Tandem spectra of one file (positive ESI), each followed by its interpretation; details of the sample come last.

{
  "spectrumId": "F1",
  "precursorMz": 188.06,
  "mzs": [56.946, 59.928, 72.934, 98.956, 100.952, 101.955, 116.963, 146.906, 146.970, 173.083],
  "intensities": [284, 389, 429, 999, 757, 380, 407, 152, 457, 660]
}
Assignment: Likely inorganic or metal-containing ion. This scan alone may not settle the call. Estimated probability 0.78. tR 18.8 min.

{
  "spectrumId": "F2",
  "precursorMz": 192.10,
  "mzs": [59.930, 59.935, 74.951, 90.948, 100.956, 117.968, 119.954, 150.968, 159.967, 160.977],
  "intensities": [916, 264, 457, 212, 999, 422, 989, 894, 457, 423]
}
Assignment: Likely inorganic or metal-containing ion. Estimated probability 0.80. tR 18.8 min.

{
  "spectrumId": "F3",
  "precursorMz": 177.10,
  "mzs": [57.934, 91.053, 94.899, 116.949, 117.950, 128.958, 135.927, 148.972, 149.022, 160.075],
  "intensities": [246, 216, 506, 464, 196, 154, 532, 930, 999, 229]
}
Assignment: No confident match or formula. tR 18.8 min.

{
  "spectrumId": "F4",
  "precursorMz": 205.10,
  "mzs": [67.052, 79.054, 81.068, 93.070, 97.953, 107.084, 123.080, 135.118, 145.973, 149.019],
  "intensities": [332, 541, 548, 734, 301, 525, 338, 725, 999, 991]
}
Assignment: Low-mass fragments fit 79.054 C6H7+. tR 18.8 min.

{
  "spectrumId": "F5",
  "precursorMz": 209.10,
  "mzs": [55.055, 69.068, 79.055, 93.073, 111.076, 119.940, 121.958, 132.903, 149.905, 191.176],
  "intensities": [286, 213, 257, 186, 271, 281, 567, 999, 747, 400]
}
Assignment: Likely inorganic or metal-containing ion. This scan alone may not settle the call. Estimated probability 0.78. tR 18.9 min.

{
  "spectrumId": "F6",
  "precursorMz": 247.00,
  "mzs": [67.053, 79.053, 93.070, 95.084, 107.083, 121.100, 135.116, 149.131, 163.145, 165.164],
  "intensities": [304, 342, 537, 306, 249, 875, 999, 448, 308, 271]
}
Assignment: Likely inorganic or metal-containing ion. This scan alone may not settle the call. Estimated probability 0.78. tR 18.9 min.

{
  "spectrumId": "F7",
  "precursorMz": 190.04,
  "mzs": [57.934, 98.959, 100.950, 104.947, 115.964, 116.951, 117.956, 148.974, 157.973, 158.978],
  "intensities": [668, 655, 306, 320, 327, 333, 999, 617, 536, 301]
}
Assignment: Likely inorganic or metal-containing ion. Estimated probability 0.80. tR 18.9 min.

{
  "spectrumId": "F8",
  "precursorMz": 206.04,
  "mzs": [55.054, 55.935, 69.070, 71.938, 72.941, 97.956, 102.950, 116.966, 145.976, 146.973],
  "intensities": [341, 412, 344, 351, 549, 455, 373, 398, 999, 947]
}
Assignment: Likely inorganic or metal-containing ion. This scan alone may not settle the call. Estimated probability 0.78. tR 18.9 min.

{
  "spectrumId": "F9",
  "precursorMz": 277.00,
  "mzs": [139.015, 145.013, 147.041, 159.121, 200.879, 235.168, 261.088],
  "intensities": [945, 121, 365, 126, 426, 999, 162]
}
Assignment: Likely inorganic or metal-containing ion. This scan alone may not settle the call. Estimated probability 0.78. tR 19.0 min.

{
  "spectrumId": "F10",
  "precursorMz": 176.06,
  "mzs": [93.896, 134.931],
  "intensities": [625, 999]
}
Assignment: Likely inorganic or metal-containing ion. Estimated probability 0.80. tR 19.0 min.

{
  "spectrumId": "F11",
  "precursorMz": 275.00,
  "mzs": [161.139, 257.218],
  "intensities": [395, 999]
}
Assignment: Likely inorganic or metal-containing ion. This scan alone may not settle the call. Estimated probability 0.78. tR 19.0 min.

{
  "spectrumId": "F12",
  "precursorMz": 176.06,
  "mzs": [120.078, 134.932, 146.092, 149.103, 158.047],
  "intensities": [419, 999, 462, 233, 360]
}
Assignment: Likely inorganic or metal-containing ion. This scan alone may not settle the call. Estimated probability 0.78. tR 19.1 min.

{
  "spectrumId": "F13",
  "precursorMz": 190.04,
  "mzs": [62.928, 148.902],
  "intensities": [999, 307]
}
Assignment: Likely inorganic or metal-containing ion. This scan alone may not settle the call. Estimated probability 0.78. tR 19.2 min.

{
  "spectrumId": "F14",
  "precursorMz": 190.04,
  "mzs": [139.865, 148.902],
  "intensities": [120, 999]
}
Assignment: Likely inorganic or metal-containing ion. This scan alone may not settle the call. Estimated probability 0.78. tR 19.2 min.

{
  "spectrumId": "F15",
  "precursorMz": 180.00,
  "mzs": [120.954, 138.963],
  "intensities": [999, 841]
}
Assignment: Likely inorganic or metal-containing ion. This scan alone may not settle the call. Estimated probability 0.78. tR 19.2 min.

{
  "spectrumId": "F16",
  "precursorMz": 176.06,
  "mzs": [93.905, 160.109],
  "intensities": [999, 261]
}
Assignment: Likely inorganic or metal-containing ion. This scan alone may not settle the call. Estimated probability 0.78. tR 19.3 min.

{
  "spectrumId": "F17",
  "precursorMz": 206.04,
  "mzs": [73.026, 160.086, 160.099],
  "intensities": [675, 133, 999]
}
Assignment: Likely siloxane background ion. This scan alone may not settle the call. Estimated probability 0.93. tR 19.3 min.

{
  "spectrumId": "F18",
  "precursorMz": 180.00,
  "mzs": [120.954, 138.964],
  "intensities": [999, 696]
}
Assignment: Likely inorganic or metal-containing ion. This scan alone may not settle the call. Estimated probability 0.78. tR 19.3 min.

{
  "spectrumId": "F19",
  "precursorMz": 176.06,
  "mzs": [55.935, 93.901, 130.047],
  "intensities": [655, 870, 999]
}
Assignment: Likely inorganic or metal-containing ion. This scan alone may not settle the call. Estimated probability 0.78. tR 19.3 min.

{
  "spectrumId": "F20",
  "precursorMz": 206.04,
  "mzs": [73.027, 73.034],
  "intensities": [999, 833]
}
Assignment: Likely inorganic or metal-containing ion. This scan alone may not settle the call. Estimated probability 0.78. tR 19.3 min.

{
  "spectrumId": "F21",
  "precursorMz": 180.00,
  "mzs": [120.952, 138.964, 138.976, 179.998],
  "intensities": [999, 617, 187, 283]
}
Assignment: Likely inorganic or metal-containing ion. Estimated probability 0.80. tR 19.4 min.

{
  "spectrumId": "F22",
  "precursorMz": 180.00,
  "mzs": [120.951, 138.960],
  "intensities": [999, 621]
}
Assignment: Likely inorganic or metal-containing ion. This scan alone may not settle the call. Estimated probability 0.78. tR 19.4 min.

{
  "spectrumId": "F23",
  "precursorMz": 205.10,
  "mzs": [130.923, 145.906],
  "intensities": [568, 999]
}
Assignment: Likely inorganic or metal-containing ion. This scan alone may not settle the call. Estimated probability 0.78. tR 19.5 min.

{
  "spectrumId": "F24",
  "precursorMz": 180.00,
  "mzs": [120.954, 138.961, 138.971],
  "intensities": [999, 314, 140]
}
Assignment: Likely inorganic or metal-containing ion. Estimated probability 0.80. tR 19.5 min.

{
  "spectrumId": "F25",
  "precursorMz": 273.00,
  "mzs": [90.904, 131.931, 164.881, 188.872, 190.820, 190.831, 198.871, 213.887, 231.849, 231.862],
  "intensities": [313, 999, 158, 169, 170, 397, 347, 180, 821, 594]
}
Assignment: Likely inorganic or metal-containing ion. Estimated probability 0.80. tR 19.5 min.

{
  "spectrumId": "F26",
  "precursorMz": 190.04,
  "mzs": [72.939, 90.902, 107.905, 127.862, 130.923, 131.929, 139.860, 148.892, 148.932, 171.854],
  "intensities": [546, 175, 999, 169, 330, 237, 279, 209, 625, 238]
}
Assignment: Likely inorganic or metal-containing ion. Estimated probability 0.80. tR 19.6 min.

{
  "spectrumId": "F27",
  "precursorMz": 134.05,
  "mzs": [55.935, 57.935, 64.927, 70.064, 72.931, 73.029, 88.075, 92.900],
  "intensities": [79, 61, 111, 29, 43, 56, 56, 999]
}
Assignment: Likely inorganic or metal-containing ion. Estimated probability 0.80. tR 19.6 min.

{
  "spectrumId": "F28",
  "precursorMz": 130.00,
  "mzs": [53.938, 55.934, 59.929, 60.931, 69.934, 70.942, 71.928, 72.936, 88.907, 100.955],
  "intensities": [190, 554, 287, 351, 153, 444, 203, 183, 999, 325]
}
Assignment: Likely inorganic or metal-containing ion. Estimated probability 0.80. tR 19.7 min.

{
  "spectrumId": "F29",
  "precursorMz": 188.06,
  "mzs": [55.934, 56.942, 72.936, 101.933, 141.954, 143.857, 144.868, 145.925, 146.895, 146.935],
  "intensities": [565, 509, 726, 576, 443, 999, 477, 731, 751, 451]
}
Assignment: Likely inorganic or metal-containing ion. Estimated probability 0.80. tR 19.7 min.

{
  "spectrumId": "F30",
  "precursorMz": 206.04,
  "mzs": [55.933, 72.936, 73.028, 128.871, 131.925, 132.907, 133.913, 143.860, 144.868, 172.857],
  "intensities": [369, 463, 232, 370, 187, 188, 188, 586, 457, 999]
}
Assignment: Likely inorganic or metal-containing ion. This scan alone may not settle the call. Estimated probability 0.78. tR 19.7 min.

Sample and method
Organism or sample type: Mus musculus
Instrument: ABI Sciex 5600 TripleTOF
Sample: treatment: none (chow diet); material: serum; genotype: Ahr heterozygous (Ahr+/-); chromatography: Reversed phase; ACQUITY UPLC BEH C18 (100 x 2.1mm,1.7um)
Project: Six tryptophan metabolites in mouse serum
